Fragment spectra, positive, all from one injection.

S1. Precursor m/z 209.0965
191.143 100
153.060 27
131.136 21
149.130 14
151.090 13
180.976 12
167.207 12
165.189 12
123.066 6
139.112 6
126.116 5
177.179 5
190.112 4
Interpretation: Composition C15H13O+; not identified further. This scan alone may not settle the call. Much of the strong signal is not assigned to this ion. Elutes at 9.9 min.

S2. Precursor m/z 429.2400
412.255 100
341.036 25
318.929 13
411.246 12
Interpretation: Likely siloxane background ion. This scan alone may not settle the call. Elutes at 10.0 min.

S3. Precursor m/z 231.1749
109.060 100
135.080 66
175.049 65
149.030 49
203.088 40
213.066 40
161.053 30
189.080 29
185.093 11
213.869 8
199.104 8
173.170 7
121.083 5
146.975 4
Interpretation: Composition C16H23O+; not identified further. This scan alone may not settle the call. Much of the strong signal is not assigned to this ion. Elutes at 10.0 min.

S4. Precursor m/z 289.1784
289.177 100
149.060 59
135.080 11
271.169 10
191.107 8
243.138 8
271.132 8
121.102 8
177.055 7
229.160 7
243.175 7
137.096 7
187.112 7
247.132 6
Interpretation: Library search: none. Ranked ion formulas (unconfirmed): C18H25O3+, score 0.85. Assuming C18H25O3+: assigned ions: 271.169 C18H23O2+, 247.132 C15H19O3+, 243.175 C17H23O+, 243.138 C16H19O2+, 229.160 C16H21O+, 191.107 C12H15O2+, 187.112 C13H15O+, 177.055 C10H9O3+, 149.060 C9H9O2+, 137.096 C9H13O+, 135.080 C9H11O+, 121.102 C9H13+. Neutral losses: H2O to 271.169, C3H6 to 247.132. Elutes at 10.0 min.

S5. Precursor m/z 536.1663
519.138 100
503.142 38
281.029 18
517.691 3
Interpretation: Likely siloxane background ion. This scan alone may not settle the call. Elutes at 10.2 min.

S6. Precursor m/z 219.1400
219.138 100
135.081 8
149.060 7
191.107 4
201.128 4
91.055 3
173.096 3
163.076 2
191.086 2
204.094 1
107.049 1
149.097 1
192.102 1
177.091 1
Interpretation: Likely formula C14H18O2 ([M+H]+, ion C14H19O2+). Elutes at 10.3 min.
Peaks: 219.138 precursor | 201.128 C14H17O+ loss of H2O | 191.107 C12H15O2+ loss of C2H4 | 177.091 C11H13O2+ loss of C3H6 | 173.096 C12H13O+ loss of C2H6O | 163.076 C10H11O2+ loss of C4H8 | 149.097 C10H13O+ loss of C4H6O | 149.060 C9H9O2+ loss of C5H10 | 135.081 C9H11O+ loss of C5H8O | 107.049 C7H7O+ | 91.055 C7H7+

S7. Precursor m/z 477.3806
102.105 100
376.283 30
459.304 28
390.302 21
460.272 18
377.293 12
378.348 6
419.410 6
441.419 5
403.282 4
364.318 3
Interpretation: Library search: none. Ranked ion formulas (unconfirmed): C27H49N4O3+, score 0.12. Elutes at 10.4 min.

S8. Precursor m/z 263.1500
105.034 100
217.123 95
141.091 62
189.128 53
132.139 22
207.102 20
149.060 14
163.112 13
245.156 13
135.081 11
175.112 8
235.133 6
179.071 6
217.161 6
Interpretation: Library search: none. No confident formula. Fragments with one fitting formula: 132.139 C7H18NO+. Elutes at 10.5 min.

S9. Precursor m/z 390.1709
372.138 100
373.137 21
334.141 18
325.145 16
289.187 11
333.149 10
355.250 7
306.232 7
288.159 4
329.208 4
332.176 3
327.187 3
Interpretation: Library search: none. Ranked ion formulas (unconfirmed): C24H24NO4+, score 0.43. Elutes at 10.6 min.

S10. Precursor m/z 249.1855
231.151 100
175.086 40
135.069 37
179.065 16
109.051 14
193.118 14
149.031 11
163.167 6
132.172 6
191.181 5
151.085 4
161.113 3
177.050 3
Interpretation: Composition C16H25O2+; not identified further. This scan alone may not settle the call. Much of the strong signal is not assigned to this ion. Elutes at 10.7 min.

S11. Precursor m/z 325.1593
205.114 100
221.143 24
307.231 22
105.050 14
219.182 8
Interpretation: Composition C24H21O+; not identified further. This scan alone may not settle the call. Much of the strong signal is not assigned to this ion. Elutes at 10.7 min.

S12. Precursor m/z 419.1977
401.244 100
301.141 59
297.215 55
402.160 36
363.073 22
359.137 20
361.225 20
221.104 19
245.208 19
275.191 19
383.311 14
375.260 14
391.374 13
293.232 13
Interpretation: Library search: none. No confident formula. Elutes at 10.7 min.

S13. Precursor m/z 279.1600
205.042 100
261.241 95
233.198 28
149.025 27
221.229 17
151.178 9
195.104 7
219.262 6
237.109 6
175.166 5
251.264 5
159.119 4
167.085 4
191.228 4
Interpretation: Composition C16H23O4+; not identified further. This scan alone may not settle the call. Much of the strong signal is not assigned to this ion. Elutes at 10.8 min.

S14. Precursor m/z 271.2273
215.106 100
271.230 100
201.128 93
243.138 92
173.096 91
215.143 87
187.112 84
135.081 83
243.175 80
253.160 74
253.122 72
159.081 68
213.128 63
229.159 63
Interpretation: Best ion formula, uncertain: C16H31O3+. The call may need more than this one scan. Elutes at 10.8 min.

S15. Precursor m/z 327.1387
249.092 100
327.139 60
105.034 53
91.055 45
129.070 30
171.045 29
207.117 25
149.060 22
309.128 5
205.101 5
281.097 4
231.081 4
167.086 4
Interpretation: Likely formula C23H18O2 ([M+H]+, ion C23H19O2+). Elutes at 10.9 min.
Peaks: 327.139 precursor | 309.128 C23H17O+ loss of H2O | 281.097 C21H13O+ loss of C2H6O | 249.092 C17H13O2+ loss of C6H6 | 231.081 C17H11O+ loss of C6H8O | 207.117 C16H15+ | 205.101 C16H13+ | 171.045 C11H7O2+ | 149.060 C9H9O2+ | 129.070 C10H9+ | 105.034 C7H5O+ | 91.055 C7H7+

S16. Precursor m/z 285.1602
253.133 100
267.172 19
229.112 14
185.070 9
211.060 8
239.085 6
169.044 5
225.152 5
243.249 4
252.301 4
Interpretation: Likely formula C17H20N2O2 ([M+H]+, ion C17H21N2O2+). Elutes at 11.0 min.
Peaks: 253.133 C16H17N2O+ loss of CH4O

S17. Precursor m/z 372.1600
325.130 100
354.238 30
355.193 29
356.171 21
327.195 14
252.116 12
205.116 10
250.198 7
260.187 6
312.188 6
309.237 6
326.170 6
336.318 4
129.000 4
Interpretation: Best ion formula, uncertain: C21H23FNO4+. Elutes at 11.3 min.
Peaks: 325.130 C19H19NO4+•

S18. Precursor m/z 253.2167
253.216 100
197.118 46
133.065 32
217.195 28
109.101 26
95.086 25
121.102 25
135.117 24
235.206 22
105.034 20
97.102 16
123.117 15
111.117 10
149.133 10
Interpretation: Composition C16H29O2+; not identified further. Elutes at 11.5 min.
Peaks: 253.216 precursor | 235.206 C16H27O+ loss of H2O | 217.195 C16H25+ loss of 2 H2O | 149.133 C11H17+ | 135.117 C10H15+ | 123.117 C9H15+ | 121.102 C9H13+ | 111.117 C8H15+ | 109.101 C8H13+ | 97.102 C7H13+ | 95.086 C7H11+

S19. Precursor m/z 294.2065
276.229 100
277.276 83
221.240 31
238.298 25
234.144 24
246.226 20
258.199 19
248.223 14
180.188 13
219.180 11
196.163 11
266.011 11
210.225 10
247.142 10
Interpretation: Best ion formula, uncertain: C17H28NO3+. Much of the strong signal is not assigned to this ion. Elutes at 11.5 min.

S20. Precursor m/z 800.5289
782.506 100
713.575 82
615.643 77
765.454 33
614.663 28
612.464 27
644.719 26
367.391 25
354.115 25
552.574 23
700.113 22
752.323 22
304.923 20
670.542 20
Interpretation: Best ion formula, uncertain: C42H70N7O8+. This ion alone may not settle the call. Much of the strong signal is not assigned to this ion. Elutes at 11.9 min.

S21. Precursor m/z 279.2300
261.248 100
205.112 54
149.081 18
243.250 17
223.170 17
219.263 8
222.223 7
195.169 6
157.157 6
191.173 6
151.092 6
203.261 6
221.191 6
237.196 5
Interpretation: Composition C18H31O2+; not identified further. This scan alone may not settle the call. Much of the strong signal is not assigned to this ion. Elutes at 12.0 min.

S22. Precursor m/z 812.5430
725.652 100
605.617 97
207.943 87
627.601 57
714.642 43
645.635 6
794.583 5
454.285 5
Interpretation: Best ion formula, uncertain: C44H79NO10P+. Much of the strong signal is not assigned to this ion. Elutes at 12.0 min.

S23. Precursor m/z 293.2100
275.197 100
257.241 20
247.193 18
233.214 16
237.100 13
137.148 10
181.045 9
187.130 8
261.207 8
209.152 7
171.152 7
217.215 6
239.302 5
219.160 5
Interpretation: Best ion formula, uncertain: C18H29O3+. This scan alone may not settle the call. Elutes at 12.0 min.

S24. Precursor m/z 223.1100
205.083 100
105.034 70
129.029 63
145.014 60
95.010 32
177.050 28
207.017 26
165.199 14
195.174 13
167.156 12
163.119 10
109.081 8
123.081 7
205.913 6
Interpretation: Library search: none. No confident formula. Fragments with one fitting formula: 123.081 C8H11O+. Elutes at 12.1 min.

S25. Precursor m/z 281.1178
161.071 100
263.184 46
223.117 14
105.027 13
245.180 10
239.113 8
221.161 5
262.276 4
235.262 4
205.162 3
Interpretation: Composition C18H17O3+; not identified further. This scan alone may not settle the call. Much of the strong signal is not assigned to this ion. Elutes at 12.2 min.

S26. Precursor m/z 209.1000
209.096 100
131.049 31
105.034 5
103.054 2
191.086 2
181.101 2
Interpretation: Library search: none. Ranked ion formulas (unconfirmed): C12H17OS+, score 0.63. Assuming C12H17OS+: fragment formulas: 131.049 C9H7O+, 105.034 C7H5O+, 103.054 C8H7+. Elutes at 12.2 min.

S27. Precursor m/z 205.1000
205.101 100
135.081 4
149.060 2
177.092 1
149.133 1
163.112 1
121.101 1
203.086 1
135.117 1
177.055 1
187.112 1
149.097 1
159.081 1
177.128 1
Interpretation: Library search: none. No confident formula. Elutes at 12.3 min.

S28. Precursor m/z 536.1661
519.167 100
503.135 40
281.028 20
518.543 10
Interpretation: Likely siloxane background ion. This scan alone may not settle the call. Elutes at 12.4 min.

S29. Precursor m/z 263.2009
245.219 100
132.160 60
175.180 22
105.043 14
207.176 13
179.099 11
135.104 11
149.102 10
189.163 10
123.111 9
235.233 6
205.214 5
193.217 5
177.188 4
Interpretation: Best ion formula, uncertain: C17H27O2+. This scan alone may not settle the call. Much of the strong signal is not assigned to this ion. Elutes at 12.5 min.

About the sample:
Sample origin: Homo sapiens
Mass spectrometer: LTQ Orbitrap Velos
Time: 0 h
Treatment: mock infection
Method: lipidomics, positive mode, LC-MS/MS, LTQ Orbitrap Velos
Material: primary human airway epithelial cells
Extract: MPLEx chloroform/methanol, lipid phase
Study: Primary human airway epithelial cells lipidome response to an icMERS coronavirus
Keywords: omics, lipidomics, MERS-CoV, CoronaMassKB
